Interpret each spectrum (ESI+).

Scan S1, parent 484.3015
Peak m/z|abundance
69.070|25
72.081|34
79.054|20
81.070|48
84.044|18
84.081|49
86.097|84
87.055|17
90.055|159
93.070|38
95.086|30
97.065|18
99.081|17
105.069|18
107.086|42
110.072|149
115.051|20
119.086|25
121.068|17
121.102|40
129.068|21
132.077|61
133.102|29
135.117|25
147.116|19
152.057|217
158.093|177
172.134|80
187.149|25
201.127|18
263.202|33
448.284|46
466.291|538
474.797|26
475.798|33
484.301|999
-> Precursor loses H2O to 466.291. By mass alone: 172.134 C9H18NO2+, 158.093 C6H12N3O2+, 121.102 C9H13+, 107.086 C8H11+, 95.086 C7H11+, 93.070 C7H9+, 90.055 C3H8NO2+, 86.097 C5H12N+, 84.081 C5H10N+, 81.070 C6H9+, 72.081 C4H10N+. It comes off at 510 s. Energy setting: 32.

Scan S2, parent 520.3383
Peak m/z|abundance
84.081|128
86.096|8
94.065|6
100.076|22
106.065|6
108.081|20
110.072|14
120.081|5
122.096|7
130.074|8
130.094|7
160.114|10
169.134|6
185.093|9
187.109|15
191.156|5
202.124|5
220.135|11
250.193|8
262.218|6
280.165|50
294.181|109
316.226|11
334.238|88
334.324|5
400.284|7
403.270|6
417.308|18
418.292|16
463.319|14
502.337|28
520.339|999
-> By mass alone: 122.096 C8H12N+, 110.072 C5H8N3+, 108.081 C7H10N+, 100.076 C5H10NO+, 86.096 C5H12N+, 84.081 C5H10N+. Tentative formulas, best first: C28H46N3O6+ 0.31. It comes off at 510 s. Energy setting: 32.

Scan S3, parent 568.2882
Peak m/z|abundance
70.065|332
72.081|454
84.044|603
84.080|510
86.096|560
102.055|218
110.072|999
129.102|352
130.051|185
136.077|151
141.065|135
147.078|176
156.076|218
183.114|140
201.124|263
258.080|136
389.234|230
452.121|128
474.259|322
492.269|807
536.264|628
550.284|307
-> Precursor loses CH4O to 536.264. By mass alone: 129.102 C6H13N2O+, 102.055 C4H8NO2+, 86.096 C5H12N+, 84.080 C5H10N+, 84.044 C4H6NO+, 72.081 C4H10N+, 70.065 C4H8N+. The spectrum may be mixed. It comes off at 510 s. Energy setting: 32.

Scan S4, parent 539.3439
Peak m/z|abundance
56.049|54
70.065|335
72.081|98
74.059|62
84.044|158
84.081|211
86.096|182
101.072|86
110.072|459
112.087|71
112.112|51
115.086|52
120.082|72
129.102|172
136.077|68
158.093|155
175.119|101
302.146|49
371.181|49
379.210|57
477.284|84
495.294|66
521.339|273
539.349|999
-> By mass alone: 129.102 C6H13N2O+, 115.086 C5H11N2O+, 112.112 C7H14N+, 112.087 C5H10N3+, 110.072 C5H8N3+, 86.096 C5H12N+, 84.081 C5H10N+, 84.044 C4H6NO+, 72.081 C4H10N+, 70.065 C4H8N+, 56.049 C3H6N+. It comes off at 510 s. Energy setting: 32.

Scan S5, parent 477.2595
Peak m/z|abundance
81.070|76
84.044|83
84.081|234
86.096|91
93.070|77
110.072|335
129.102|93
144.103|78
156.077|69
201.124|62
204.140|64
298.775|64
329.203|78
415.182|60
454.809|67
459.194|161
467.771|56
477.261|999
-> By mass alone: 156.077 C6H10N3O2+, 129.102 C6H13N2O+, 110.072 C5H8N3+, 93.070 C7H9+, 86.096 C5H12N+, 84.081 C5H10N+, 84.044 C4H6NO+, 81.070 C6H9+. It comes off at 510 s. Energy setting: 32.

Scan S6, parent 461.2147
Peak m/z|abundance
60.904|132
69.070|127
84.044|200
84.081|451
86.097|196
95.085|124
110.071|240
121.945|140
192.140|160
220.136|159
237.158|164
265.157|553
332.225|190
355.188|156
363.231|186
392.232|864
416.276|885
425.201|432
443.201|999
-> By mass alone: 110.071 C5H8N3+, 86.097 C5H12N+, 84.081 C5H10N+, 84.044 C4H6NO+, 69.070 C5H9+. The spectrum may be mixed. It comes off at 510 s. Energy setting: 32.

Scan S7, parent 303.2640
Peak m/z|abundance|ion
120.102|37|
127.112|53|C8H15O+ (loss of C8H20N2O2)
184.170|999|C11H22NO+ (loss of C5H13NO2)
303.264|134|C16H35N2O3+ (precursor)
-> Tentatively CCCCCCCC(=O)NCCC[N+](C)(C)CC(O)CO (C16H35N2O3, [M]+). It comes off at 511 s. Energy setting: 32.
Chance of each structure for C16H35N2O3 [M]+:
- CCCCCCCC(=O)NCCC[N+](C)(C)CC(O)CO, p=0.51
- not listed, p=0.49

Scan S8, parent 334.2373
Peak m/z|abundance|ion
81.070|14|C6H9+
91.055|12|C7H7+
93.070|7|C7H9+
95.086|10|C7H11+
107.049|8|C7H7O+
114.128|31|
119.086|13|C9H11+
121.100|7|C9H13+
126.128|22|
129.069|10|C10H9+
136.076|17|
150.129|11|
151.100|27|C9H13NO+•
157.101|10|C12H13+ (loss of C8H19NO3)
185.097|30|
203.106|27|C13H15O2+ (loss of C7H17NO)
215.144|12|
221.153|9|
298.191|9|
299.196|10|
312.826|8|
316.211|26|
334.238|999|C20H32NO3+ (precursor)
-> Best ion formula, uncertain: C20H32NO3+. This ion alone may not settle the call. It comes off at 511 s. Energy setting: 32.

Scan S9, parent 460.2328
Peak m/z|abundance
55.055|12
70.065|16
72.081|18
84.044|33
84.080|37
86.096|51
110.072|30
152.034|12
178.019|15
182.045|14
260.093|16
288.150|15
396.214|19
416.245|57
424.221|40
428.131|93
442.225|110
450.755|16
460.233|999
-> By mass alone: 86.096 C5H12N+, 84.080 C5H10N+, 84.044 C4H6NO+, 72.081 C4H10N+, 70.065 C4H8N+, 55.055 C4H7+. It comes off at 512 s. Energy setting: 32.

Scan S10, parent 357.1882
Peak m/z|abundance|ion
199.057|8|C7H12NaO5+ (loss of C9H18O2)
339.179|14|C16H28NaO6+ (loss of H2O)
357.189|999|C16H30NaO7+ (precursor)
-> Best ion formula, uncertain: C16H30NaO7+. This scan alone may not settle the call. It comes off at 512 s. Energy setting: 32.

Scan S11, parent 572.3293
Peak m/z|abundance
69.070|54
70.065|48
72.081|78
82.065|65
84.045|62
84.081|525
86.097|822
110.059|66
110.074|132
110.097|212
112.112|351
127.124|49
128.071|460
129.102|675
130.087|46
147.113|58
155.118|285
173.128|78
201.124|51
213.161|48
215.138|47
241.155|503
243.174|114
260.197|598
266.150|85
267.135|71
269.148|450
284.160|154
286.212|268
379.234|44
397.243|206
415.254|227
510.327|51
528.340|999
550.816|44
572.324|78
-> Precursor loses CO2 to 528.340. Tentative formulas, best first: C26H46N5O9+ 0.85. The first would be C26H45N5O9 as [M+H]+. Under C26H46N5O9+: main product ions: 528.340 C25H46N5O7+, 415.254 C19H35N4O6+, 397.243 C18H37O9+, 379.234 C19H31N4O4+, 286.212 C14H28N3O3+, 284.160 C13H22N3O4+, 267.135 C13H19N2O4+, 266.150 C13H20N3O3+, 260.197 C12H26N3O3+, 241.155 C12H21N2O3+, 215.138 C10H19N2O3+, 213.161 C11H21N2O2+, 201.124 C9H17N2O3+, 173.128 C8H17N2O2+, 155.118 C8H15N2O+, 147.113 C6H15N2O2+, 130.087 C6H12NO2+, 129.102 C6H13N2O+, 128.071 C6H10NO2+, 127.124 C7H15N2+, 112.112 C7H14N+, 110.097 C7H12N+, 86.097 C5H12N+, 84.081 C5H10N+, 84.045 C4H6NO+, 82.065 C5H8N+, 72.081 C4H10N+, 70.065 C4H8N+, 69.070 C5H9+. It comes off at 512 s. Energy setting: 32.

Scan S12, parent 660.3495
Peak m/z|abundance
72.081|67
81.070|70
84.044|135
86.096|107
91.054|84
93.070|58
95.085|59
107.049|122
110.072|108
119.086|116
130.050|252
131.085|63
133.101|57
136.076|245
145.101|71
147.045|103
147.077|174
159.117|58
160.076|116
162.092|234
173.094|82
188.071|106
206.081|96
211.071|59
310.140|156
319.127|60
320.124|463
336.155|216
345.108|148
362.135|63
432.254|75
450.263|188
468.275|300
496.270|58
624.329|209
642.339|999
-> Precursor loses H2O to 642.339, 2 H2O to 624.329. By mass alone: 159.117 C12H15+, 145.101 C11H13+, 136.076 C8H10NO+, 133.101 C10H13+, 131.085 C10H11+, 130.050 C5H8NO3+, 119.086 C9H11+, 107.049 C7H7O+, 95.085 C7H11+, 93.070 C7H9+, 91.054 C7H7+, 86.096 C5H12N+, 84.044 C4H6NO+, 81.070 C6H9+, 72.081 C4H10N+. Tentative formulas, best first: C40H48F2NO5+ 0.49; C34H50N3O10+ 0.30. It comes off at 513 s. Energy setting: 32.

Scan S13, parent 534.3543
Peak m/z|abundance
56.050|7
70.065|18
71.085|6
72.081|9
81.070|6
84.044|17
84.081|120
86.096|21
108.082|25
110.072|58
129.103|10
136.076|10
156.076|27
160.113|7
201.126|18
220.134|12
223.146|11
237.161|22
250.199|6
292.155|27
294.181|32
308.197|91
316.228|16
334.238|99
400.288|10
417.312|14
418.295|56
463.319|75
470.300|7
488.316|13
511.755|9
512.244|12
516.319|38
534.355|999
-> By mass alone: 156.076 C6H10N3O2+, 136.076 C8H10NO+, 129.103 C6H13N2O+, 86.096 C5H12N+, 84.081 C5H10N+, 84.044 C4H6NO+, 81.070 C6H9+, 72.081 C4H10N+, 70.065 C4H8N+, 56.050 C3H6N+. Tentative formulas, best first: C29H48N3O6+ 0.42. It comes off at 513 s. Energy setting: 32.

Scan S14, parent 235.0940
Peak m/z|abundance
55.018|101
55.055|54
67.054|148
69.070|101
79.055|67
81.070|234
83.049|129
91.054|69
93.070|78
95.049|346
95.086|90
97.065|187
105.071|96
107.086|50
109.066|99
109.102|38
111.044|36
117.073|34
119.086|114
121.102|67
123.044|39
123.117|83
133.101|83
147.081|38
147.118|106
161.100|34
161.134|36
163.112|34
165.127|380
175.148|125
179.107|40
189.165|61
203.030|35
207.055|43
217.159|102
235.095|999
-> By mass alone: 163.112 C11H15O+, 133.101 C10H13+, 123.117 C9H15+, 123.044 C7H7O2+, 119.086 C9H11+, 111.044 C6H7O2+, 109.102 C8H13+, 107.086 C8H11+, 97.065 C6H9O+, 95.086 C7H11+, 95.049 C6H7O+, 93.070 C7H9+, 91.054 C7H7+, 83.049 C5H7O+, 81.070 C6H9+, 79.055 C6H7+, 69.070 C5H9+, 67.054 C5H7+, 55.055 C4H7+, 55.018 C3H3O+. The spectrum may be mixed. It comes off at 513 s. Energy setting: 32.

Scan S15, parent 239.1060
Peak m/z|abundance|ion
58.027|10|
58.976|10|
70.065|11|C4H8N+ (loss of C4H11NO4S)
73.047|15|
84.081|15|C5H10N+ (loss of C3H9NO4S)
84.959|15|
88.076|41|C4H10NO+ (loss of C4H9NO3S)
93.053|11|
98.097|26|C6H12N+ (loss of C2H7NO4S)
99.094|11|
100.076|65|C5H10NO+ (loss of C3H9NO3S)
112.098|21|
131.118|151|C6H15N2O+ (loss of C2H4O3S)
137.061|11|C8H9O2+ (loss of H10N2O2S)
152.038|29|C4H10NO3S+ (loss of C4H9NO)
152.068|14|
175.111|11|
181.917|14|
193.096|14|
203.104|19|C8H15N2O4+ (loss of H4S)
207.031|16|
207.100|12|
209.069|18|
211.028|23|
224.966|28|
224.993|15|
225.049|165|
227.023|68|
227.071|12|
239.106|999|C8H19N2O4S+ (precursor)
-> Best ion formula, uncertain: C8H19N2O4S+. The spectrum may be mixed. It comes off at 513 s. Energy setting: 32.

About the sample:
Source: Homo sapiens
MS platform: Thermo Q Exactive HF-X Orbitrap
Sample metadata: birth outcome: Not-live birth; material: seminal plasma; clinical group: low semen quality; chromatography: Reversed phase; Acquity UPLC HSS T3 C18 (100 x 2.1mm, 1.8um); seminal quality: LSQ
Study: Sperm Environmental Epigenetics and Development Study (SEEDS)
